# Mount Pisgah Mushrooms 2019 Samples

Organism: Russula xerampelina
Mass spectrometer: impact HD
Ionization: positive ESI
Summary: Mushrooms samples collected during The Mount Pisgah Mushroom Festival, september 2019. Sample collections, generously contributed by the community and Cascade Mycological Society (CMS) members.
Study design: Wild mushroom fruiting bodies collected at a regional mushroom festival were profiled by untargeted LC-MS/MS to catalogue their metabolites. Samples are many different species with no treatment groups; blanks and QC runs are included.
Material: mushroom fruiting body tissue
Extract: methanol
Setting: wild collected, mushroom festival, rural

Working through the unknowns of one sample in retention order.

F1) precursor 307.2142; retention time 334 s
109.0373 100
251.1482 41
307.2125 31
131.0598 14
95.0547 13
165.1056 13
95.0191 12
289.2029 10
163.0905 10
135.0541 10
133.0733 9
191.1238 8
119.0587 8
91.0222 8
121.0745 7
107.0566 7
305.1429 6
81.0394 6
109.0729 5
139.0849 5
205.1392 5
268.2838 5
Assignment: Losses from the precursor: H2O to 289.2029. Fragments with one fitting formula: 131.0598 C8H7N2+. No confident formula. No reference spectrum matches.

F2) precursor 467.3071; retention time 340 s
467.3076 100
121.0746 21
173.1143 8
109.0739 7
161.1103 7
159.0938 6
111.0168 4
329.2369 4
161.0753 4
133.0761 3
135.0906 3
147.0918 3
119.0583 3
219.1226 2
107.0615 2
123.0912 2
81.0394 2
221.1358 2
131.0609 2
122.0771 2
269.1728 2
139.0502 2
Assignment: Fragments with one fitting formula: 147.0918 C9H11N2+, 139.0502 C6H7N2O2+, 133.0761 C8H9N2+, 131.0609 C8H7N2+, 123.0912 C7H11N2+. No confident formula. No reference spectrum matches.

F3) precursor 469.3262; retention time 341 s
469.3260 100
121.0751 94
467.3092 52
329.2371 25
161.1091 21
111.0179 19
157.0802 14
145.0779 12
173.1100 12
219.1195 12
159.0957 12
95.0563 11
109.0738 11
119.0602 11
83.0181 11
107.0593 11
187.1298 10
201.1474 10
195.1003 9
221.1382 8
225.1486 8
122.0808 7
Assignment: Fragments with one fitting formula: 121.0751 C7H9N2+, 119.0602 C7H7N2+. No confident formula. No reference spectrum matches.

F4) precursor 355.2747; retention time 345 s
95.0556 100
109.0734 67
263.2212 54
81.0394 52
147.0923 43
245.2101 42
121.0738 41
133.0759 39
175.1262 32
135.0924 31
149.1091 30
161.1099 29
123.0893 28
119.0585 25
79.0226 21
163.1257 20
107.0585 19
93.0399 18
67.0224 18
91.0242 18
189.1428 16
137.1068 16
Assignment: Fragments with one fitting formula: 137.1068 C8H13N2+, 133.0759 C8H9N2+. No confident formula. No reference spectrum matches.

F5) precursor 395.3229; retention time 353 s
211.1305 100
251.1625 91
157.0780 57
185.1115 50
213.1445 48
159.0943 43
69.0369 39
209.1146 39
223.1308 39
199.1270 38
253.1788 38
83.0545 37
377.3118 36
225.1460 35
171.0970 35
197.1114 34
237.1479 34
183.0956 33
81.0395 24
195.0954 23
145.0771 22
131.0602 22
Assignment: Losses from the precursor: H2O to 377.3118. Fragments with one fitting formula: 131.0602 C8H7N2+. No confident formula. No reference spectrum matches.

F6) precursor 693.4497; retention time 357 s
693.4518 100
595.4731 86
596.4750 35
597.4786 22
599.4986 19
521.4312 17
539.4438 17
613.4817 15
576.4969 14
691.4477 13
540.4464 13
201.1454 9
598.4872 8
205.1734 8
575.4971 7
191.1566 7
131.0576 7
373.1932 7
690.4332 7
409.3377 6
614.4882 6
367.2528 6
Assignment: Likely formula C39H65O8P ([M+H]+, ion C39H66O8P+).

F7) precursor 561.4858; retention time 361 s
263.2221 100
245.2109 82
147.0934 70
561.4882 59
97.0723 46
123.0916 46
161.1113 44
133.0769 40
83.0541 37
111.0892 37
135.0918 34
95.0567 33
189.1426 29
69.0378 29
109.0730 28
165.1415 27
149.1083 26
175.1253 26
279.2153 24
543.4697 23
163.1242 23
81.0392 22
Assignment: Fragments with one fitting formula: 135.0918 C8H11N2+, 123.0916 C7H11N2+. No confident formula. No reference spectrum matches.

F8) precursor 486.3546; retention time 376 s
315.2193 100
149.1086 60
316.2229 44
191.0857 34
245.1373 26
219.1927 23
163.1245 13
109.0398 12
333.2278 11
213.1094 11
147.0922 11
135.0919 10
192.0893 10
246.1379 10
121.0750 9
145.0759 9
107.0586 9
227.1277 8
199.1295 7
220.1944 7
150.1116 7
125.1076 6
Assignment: Fragments with one fitting formula: 145.0759 C9H9N2+, 135.0919 C8H11N2+, 125.1076 C7H13N2+, 109.0398 C5H5N2O+. No confident formula. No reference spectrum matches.

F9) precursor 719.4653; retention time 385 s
621.4877 100 C39H66NaO4+ (loss of H3PO4)
599.5020 56 C37H68NaO4+ (loss of C2HO4P)
719.4640 51 precursor
622.4871 37
600.5085 33
717.4464 26
120.9395 24
575.5047 23 C37H67O4+ (loss of C2H2NaO4P)
601.5181 17
263.2209 11 C14H31O4+
111.0509 10
623.5064 10
439.2183 9
576.5038 8
461.1947 8
337.2605 8
602.5072 8
625.5084 7
125.0718 7
174.9756 6
147.0912 6
184.0516 6
Assignment: Tentative composition C39H69NaO8P+. (p = 0.51)

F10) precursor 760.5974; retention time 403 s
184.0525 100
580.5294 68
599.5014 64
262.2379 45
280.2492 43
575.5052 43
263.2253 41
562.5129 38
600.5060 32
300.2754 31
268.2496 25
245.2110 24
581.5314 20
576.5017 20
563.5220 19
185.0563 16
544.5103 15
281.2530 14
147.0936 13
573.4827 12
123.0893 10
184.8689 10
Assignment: Losses from the precursor: C6H12O6 to 580.5294. No confident formula. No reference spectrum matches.

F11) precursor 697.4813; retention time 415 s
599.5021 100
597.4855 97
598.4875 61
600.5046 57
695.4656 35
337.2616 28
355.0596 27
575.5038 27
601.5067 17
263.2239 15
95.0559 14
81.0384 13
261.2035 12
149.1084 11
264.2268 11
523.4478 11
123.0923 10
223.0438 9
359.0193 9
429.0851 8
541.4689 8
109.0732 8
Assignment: Likely formula C39H69O8P ([M+H]+, ion C39H70O8P+).

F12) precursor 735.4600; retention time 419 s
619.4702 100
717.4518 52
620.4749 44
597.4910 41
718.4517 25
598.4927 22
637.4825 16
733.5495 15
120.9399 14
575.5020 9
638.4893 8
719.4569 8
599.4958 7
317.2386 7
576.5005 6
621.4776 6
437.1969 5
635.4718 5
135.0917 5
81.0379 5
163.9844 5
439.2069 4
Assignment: Tentative composition C39H69NaO9P+. This scan alone may not settle the call.

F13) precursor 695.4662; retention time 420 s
597.4879 100 C39H65O4+ (loss of H3PO4)
599.5012 65 C39H67O4+ (loss of HO4P)
598.4927 48
695.4691 22 precursor
600.5046 21
337.2637 14
523.4460 13
263.2206 9 C14H31O4+
95.0556 8
120.9409 8
161.1109 8
575.5047 8 C37H67O4+ (loss of C2HO4P)
541.4600 8 C36H61O3+ (loss of C3H7O5P)
317.2333 7 C17H33O5+
524.4480 7
693.4610 7
261.2034 6
107.0576 6
154.9872 6
542.4672 6
133.0758 6
201.1469 5
Assignment: Tentative composition C39H68O8P+. (p = 0.60)

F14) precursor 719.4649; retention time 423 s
621.4841 100 C39H66NaO4+ (loss of H3PO4)
599.5029 83 C37H68NaO4+ (loss of C2HO4P)
575.5005 69
622.4926 67 C39H67NaO4+•
719.4641 51 precursor
600.5063 46
576.5041 40
120.9401 27
263.2233 27
601.5127 22
717.4421 18
577.5071 18
623.4998 16 C39H68NaO4+ (loss of HO4P)
457.2216 12
306.2726 11
95.0556 11
123.0894 10
239.2199 9
607.3984 8
67.0215 7
619.4605 7
603.5355 7
Assignment: Likely formula C39H69O8P ([M+Na]+, ion C39H69NaO8P+). Likely class: Glycerophospholipids. This scan alone may not settle the call. (p = 0.84)

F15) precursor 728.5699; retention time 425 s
248.2216 100 C13H30NO3+
530.4901 32
231.1931 23
249.2251 20
300.2776 20
548.5015 17 C35H66NO3+ (loss of C6H12O6)
396.3383 16 C28H44O+•
531.4918 15
266.2330 11
710.5551 10 C41H76NO8+ (loss of H2O)
549.5038 10 C39H65O+ (loss of C2H13NO8)
532.5043 9
711.5585 6
518.4904 6 C34H64NO2+
219.1940 5
533.5076 4
276.2550 4
366.3305 4
147.0934 4
338.2921 4
301.2801 3
378.3256 3
Assignment: Likely the lipid HexCer 35:2;O3 (C41H77NO9, [M+H]+). (p = 0.76)

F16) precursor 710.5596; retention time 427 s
248.2216 100 C13H30NO3+
530.4887 25
249.2243 18
613.4800 12 C39H65O5+ (loss of C2H11NO3)
531.4920 12
300.2806 10
710.5532 8 precursor
231.1931 8
532.5049 7
607.3992 7
277.2046 6
301.2787 6
266.2335 6
109.0726 6
95.0598 6
707.1680 6
396.3446 6
147.0917 5
437.1944 5
614.4812 5
599.5137 5
533.5108 4 C39H65+ (loss of C2H11NO8)
Assignment: Likely the lipid HexCer 35:3;O2 (C41H75NO8, [M+H]+). (p = 0.74)

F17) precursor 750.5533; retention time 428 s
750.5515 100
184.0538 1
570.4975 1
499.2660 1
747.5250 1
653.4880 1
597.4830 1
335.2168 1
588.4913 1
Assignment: Tentative composition C43H76NO9+. This scan alone may not settle the call.

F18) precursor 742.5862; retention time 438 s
262.2382 100 C14H32NO3+
544.5068 28 C36H66NO2+ (loss of C6H14O7)
263.2404 20
300.2775 19
562.5180 16 C36H68NO3+ (loss of C6H12O6)
245.2104 16 C14H29O3+
396.3402 14 C28H44O+•
545.5094 13
280.2504 11
724.5756 9 C42H78NO8+ (loss of H2O)
546.5201 8
563.5208 8
725.5778 6
233.2105 5 C13H29O3+
366.3263 5
397.3410 4
338.2946 4
246.2143 4
547.5268 3
532.5032 3
Assignment: A weak lead: HexCer 36:2;O3, C42H79NO9, [M+H]+. (p = 0.51)

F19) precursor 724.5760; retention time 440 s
262.2377 100 C14H32NO3+
544.5074 20 C36H66NO2+ (loss of C6H12O6)
263.2410 16
545.5087 12 C40H65+ (loss of C2H13NO8)
546.5203 12
300.2761 11
245.2088 11
724.5713 7 precursor
562.5156 7
396.3388 7
547.5165 7
685.4388 6
280.2501 6
366.3279 5
233.2093 5
378.3279 5
264.2499 4
532.5068 3
147.0925 3
342.2869 3
Assignment: A weak lead: HexCer 36:2;O3, C42H79NO9, [M+H-H2O]+. (p = 0.53)

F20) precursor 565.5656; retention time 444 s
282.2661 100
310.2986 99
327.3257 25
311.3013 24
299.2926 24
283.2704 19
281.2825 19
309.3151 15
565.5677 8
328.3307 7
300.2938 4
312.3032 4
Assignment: Formula candidates: C36H73N2O2+ (score 0.16, explains 58%). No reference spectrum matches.

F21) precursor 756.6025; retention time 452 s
276.2543 100 C15H34NO3+
558.5229 34 C37H68NO2+ (loss of C6H14O7)
277.2574 26
300.2767 23
396.3409 20 C28H44O+•
576.5320 16 C37H70NO3+ (loss of C6H12O6)
259.2254 15 C15H31O3+
560.5336 13 C41H68+•
184.0532 12
559.5291 11
738.5873 11 C43H80NO8+ (loss of H2O)
294.2658 11
599.5025 10
577.5388 7
301.2798 6
546.5308 6
260.2299 5
739.6044 5
378.3275 5
561.5377 4
282.2647 4
397.3470 4
Assignment: Likely the lipid HexCer 37:2;O3 (C43H81NO9, [M+H]+). This scan alone may not settle the call. (p = 0.75)

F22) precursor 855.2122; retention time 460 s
855.2121 100 precursor
355.0616 8
299.0548 5 C16H11O6+
356.0639 5
371.0979 4 C16H19O10+
360.0197 4
361.0184 4
431.0804 4
430.0833 4
357.0567 4 C16H14NaO8+
302.0489 3
223.0465 3
240.0770 3
341.1968 3 C18H29O6+
176.0410 3
358.0598 3
268.9838 2
284.9919 2
225.0378 2 C8H10NaO6+
372.0909 2
281.0384 2
445.1134 2 C22H21O10+
Assignment: Tentative composition C42H40NaO18+. (p = 0.80)
